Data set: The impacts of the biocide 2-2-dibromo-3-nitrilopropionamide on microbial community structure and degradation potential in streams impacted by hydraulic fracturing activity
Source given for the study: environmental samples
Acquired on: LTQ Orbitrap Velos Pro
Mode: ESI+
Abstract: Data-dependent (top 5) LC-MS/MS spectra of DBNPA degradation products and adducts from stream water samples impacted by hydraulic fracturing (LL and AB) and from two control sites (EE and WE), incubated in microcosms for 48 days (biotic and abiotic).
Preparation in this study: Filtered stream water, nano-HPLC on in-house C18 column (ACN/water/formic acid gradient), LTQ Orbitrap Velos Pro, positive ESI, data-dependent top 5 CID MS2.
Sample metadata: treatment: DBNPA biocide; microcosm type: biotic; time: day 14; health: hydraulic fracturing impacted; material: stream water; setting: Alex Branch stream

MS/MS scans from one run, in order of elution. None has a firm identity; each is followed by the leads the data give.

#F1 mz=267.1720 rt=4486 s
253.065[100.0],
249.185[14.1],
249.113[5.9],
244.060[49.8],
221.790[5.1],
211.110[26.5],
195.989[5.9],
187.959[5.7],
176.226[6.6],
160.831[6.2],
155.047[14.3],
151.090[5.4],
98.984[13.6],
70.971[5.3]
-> Assigned ions: 211.110 C8H20O4P+, 155.047 C4H12O4P+, 98.984 H4O4P+. Likely formula C12H27O4P ([M+H]+, ion C12H28O4P+). Much of the strong signal is not assigned to this ion.

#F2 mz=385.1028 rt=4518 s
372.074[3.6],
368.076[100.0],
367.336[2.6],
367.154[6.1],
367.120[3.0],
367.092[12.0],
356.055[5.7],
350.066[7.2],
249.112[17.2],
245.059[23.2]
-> Peaks explained: 368.076 C19H14NO7+, 367.092 C19H15N2O6+, 350.066 C19H12NO6+, 245.059 C17H9O2+. Ion formula probably C19H17N2O7+.
Possible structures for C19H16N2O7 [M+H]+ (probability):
  NC(=O)C1=C(O)C2(O)C(=O)c3c(cc4cccc(O)c4c3O)CC2C(N)C1=O (48%)
  other (52%)

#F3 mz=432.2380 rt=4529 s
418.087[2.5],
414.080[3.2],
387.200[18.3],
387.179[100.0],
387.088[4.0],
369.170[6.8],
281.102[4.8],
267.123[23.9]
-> Candidate ion formulas, none certain: C24H34NO6+ 0.48. Neutral losses: C2H7N to 387.179.

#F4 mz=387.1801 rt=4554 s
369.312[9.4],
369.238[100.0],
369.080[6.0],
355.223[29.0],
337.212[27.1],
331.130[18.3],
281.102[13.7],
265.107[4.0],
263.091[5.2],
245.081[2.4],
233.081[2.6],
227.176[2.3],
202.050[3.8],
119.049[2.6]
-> Ion formula probably C22H27O6+. The call may need more than this one scan. Much of the strong signal is not assigned to this ion.

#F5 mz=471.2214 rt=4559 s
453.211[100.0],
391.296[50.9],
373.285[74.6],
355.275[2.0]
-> Candidate ion formulas, none certain: C23H40BrN2O3+ 0.12. Neutral losses: H2O to 453.211.

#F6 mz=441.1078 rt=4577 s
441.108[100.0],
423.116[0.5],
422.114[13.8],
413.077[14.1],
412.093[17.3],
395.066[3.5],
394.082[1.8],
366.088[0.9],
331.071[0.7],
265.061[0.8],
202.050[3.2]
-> Peaks explained: 413.077 C23H13N2O6+, 265.061 C15H9N2O3+, 202.050 C11H8NO3+. Ion formula probably C25H17N2O6+.

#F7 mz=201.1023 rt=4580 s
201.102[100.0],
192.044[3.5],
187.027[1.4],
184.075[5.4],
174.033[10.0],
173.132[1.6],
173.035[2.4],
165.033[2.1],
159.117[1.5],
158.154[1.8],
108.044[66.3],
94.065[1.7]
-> Ion formula probably C12H13N2O+. The call may need more than this one scan.
Possible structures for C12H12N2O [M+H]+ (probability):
  4,4`-Oxydianiline, Nc1ccc(Oc2ccc(N)cc2)cc1 (43%)
  other (57%)

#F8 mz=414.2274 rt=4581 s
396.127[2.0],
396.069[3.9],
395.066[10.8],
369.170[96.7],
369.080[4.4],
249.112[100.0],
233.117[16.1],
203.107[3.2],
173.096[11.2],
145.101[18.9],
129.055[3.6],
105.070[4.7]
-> Candidate ion formulas, none certain: C24H32NO5+ 0.51. Neutral losses: C2H7N to 369.170. Fragments with one fitting formula: 145.101 C11H13+.
